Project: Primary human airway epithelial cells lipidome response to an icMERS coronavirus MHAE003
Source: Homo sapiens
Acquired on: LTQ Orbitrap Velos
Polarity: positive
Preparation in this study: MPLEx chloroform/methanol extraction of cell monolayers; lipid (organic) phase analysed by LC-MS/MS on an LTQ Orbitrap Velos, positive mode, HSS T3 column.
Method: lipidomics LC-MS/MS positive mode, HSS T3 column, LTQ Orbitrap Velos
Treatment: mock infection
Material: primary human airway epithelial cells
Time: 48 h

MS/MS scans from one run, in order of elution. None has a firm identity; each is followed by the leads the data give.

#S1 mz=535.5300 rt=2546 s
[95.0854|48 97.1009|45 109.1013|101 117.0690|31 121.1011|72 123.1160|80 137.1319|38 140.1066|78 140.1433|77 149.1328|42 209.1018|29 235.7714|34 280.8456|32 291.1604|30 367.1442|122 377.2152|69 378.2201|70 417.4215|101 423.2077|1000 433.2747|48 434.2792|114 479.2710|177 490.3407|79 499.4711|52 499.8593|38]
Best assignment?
Fragments with one fitting formula: 140.1433 C9H18N+, 123.1160 C9H15+, 121.1011 C9H13+, 109.1013 C8H13+.

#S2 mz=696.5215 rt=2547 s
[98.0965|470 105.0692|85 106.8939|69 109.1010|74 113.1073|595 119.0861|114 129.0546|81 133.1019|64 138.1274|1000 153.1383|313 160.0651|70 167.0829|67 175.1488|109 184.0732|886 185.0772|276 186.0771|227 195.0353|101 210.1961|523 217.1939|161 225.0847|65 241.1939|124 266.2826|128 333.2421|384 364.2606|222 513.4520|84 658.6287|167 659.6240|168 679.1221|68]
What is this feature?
Fragments with one fitting formula: 153.1383 C9H17N2+, 138.1274 C9H16N+, 133.1019 C10H13+, 119.0861 C9H11+, 113.1073 C6H13N2+, 109.1010 C8H13+, 105.0692 C8H9+, 98.0965 C6H12N+.

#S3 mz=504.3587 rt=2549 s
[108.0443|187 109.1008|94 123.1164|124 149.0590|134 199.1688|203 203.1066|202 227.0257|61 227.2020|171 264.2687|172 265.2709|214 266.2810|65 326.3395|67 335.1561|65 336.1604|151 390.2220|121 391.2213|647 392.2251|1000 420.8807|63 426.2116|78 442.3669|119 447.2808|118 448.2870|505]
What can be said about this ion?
Fragments with one fitting formula: 123.1164 C9H15+, 109.1008 C8H13+.

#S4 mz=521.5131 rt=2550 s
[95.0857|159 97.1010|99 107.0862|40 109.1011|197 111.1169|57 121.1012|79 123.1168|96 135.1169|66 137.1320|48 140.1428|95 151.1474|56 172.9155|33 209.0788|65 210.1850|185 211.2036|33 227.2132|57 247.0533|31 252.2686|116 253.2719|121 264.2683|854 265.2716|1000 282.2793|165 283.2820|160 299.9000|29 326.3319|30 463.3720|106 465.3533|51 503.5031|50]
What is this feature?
Fragments with one fitting formula: 151.1474 C11H19+, 140.1428 C9H18N+, 135.1169 C10H15+, 123.1168 C9H15+, 121.1012 C9H13+, 111.1169 C8H15+, 109.1011 C8H13+, 97.1010 C7H13+, 95.0857 C7H11+.

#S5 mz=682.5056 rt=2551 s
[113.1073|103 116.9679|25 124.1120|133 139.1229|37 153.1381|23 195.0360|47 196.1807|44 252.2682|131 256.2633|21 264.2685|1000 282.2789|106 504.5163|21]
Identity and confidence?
Fragments with one fitting formula: 124.1120 C8H14N+, 113.1073 C6H13N2+.

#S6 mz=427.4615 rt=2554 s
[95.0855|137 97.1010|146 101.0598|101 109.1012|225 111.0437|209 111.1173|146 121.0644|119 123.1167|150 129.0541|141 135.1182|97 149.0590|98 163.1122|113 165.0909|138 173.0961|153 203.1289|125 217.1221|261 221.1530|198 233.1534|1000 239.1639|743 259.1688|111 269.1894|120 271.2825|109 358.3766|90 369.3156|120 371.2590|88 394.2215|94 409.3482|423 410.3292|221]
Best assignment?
Fragments with one fitting formula: 163.1122 C11H15O+, 123.1167 C9H15+, 111.1173 C8H15+, 109.1012 C8H13+, 97.1010 C7H13+, 95.0855 C7H11+.

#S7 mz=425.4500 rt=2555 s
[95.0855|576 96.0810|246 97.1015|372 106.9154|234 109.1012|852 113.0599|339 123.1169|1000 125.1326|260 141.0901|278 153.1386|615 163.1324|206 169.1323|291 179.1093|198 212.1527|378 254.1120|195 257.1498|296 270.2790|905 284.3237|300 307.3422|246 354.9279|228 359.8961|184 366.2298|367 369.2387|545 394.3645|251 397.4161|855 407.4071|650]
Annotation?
Fragments with one fitting formula: 163.1324 C8H19O3+, 153.1386 C9H17N2+, 125.1326 C9H17+, 123.1169 C9H15+, 109.1012 C8H13+, 97.1015 C7H13+, 96.0810 C6H10N+, 95.0855 C7H11+.

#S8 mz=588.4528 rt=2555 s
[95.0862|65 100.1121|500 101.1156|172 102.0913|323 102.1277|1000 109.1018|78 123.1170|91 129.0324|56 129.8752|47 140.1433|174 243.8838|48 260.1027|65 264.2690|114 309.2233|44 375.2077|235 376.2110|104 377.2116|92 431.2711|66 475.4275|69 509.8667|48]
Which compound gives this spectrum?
Fragments with one fitting formula: 140.1433 C9H18N+, 123.1170 C9H15+, 109.1018 C8H13+, 102.1277 C6H16N+, 100.1121 C6H14N+, 95.0862 C7H11+.

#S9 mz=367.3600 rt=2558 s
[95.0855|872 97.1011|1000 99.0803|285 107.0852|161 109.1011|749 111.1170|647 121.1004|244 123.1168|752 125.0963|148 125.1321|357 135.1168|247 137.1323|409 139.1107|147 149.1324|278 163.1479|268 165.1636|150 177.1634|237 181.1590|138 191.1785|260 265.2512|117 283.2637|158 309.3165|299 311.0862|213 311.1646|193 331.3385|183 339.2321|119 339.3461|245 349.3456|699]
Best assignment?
Losses from the precursor: 2 H2O to 331.3385. Fragments with one fitting formula: 165.1636 C12H21+, 163.1479 C12H19+, 149.1324 C11H17+, 137.1323 C10H17+, 135.1168 C10H15+, 125.1321 C9H17+, 125.0963 C8H13O+, 123.1168 C9H15+, 121.1004 C9H13+, 111.1170 C8H15+, 109.1011 C8H13+, 107.0852 C8H11+, 97.1011 C7H13+, 95.0855 C7H11+.

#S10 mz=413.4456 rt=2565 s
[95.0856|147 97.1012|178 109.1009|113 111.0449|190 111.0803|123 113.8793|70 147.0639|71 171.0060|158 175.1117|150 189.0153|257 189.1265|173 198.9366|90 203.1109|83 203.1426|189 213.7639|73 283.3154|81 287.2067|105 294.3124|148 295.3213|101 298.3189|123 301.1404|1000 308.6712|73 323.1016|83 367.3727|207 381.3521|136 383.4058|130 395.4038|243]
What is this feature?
Fragments with one fitting formula: 111.0449 C6H7O2+, 109.1009 C8H13+, 97.1012 C7H13+, 95.0856 C7H11+.

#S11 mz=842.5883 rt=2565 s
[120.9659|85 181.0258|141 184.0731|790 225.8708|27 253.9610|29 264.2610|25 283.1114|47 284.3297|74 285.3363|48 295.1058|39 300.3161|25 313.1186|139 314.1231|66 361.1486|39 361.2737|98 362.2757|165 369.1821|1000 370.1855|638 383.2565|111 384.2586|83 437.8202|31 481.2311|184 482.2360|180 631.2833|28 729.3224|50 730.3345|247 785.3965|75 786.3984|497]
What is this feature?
Tentative composition C46H85NO10P+. This scan alone may not settle the call.
Annotated peaks: 181.0258 C5H10O5P+; 184.0731 C5H15NO4P+; 283.1114 C21H15O+; 284.3297 C19H42N+; 313.1186 C15H22O5P+; 361.2737 C23H37O3+; 369.1821 C19H30O5P+; 370.1855 C18H28NO7+

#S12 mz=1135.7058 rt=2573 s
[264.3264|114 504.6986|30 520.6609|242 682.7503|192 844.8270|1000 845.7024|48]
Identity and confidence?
Tentative composition C57H103N2O20+. This scan alone may not settle the call. Much of the strong signal is not assigned to this ion.

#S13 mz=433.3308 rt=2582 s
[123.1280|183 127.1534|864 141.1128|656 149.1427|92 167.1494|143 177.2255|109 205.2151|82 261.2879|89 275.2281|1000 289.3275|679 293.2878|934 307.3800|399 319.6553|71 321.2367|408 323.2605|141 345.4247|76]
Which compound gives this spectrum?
Tentative composition C27H45O4+. This scan alone may not settle the call. Much of the strong signal is not assigned to this ion.

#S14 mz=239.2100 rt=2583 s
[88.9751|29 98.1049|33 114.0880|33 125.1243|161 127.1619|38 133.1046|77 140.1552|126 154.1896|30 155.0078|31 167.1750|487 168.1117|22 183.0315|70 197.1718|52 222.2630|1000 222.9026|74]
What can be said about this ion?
Composition C14H27N2O+; not identified further. This scan alone may not settle the call. Much of the strong signal is not assigned to this ion.

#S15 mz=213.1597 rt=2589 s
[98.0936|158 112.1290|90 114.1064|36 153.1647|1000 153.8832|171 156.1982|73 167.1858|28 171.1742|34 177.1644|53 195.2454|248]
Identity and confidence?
Composition C11H21N2O2+; not identified further. This scan alone may not settle the call.

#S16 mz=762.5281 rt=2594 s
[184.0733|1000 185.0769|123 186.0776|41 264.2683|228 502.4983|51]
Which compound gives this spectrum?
Likely formula C40H76NO10P ([M+H]+, ion C40H77NO10P+). Class: Glycerophospholipids.
Annotated peaks: 184.0733 C5H15NO4P+; 264.2683 C18H34N+; 502.4983 C34H64NO+

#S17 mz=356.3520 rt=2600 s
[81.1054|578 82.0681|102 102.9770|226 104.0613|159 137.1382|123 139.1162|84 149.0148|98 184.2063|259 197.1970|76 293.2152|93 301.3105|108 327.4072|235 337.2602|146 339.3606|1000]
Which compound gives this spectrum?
Tentative composition C22H46NO2+. Much of the strong signal is not assigned to this ion.

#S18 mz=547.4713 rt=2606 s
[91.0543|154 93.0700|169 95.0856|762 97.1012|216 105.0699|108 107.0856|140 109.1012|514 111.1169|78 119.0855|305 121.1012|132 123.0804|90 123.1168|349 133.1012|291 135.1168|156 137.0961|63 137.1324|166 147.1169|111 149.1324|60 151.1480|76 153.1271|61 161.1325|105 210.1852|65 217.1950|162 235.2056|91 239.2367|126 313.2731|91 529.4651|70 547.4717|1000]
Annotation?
Tentative composition C35H63O4+.
Annotated peaks: 91.0543 C7H7+; 93.0700 C7H9+; 95.0856 C7H11+; 97.1012 C7H13+; 105.0699 C8H9+; 107.0856 C8H11+; 109.1012 C8H13+; 111.1169 C8H15+; 119.0855 C9H11+; 121.1012 C9H13+; 123.0804 C8H11O+; 123.1168 C9H15+; 133.1012 C10H13+; 135.1168 C10H15+; 137.0961 C9H13O+; 137.1324 C10H17+; 147.1169 C11H15+; 149.1324 C11H17+; 151.1480 C11H19+; 153.1271 C10H17O+; 161.1325 C12H17+; 217.1950 C16H25+; 235.2056 C16H27O+; 239.2367 C16H31O+; 313.2731 C19H37O3+; 547.4717 C35H63O4+ precursor

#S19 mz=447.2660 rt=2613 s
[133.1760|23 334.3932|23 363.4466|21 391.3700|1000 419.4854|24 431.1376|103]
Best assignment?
Tentative composition C26H40O4P+. This scan alone may not settle the call. Much of the strong signal is not assigned to this ion.
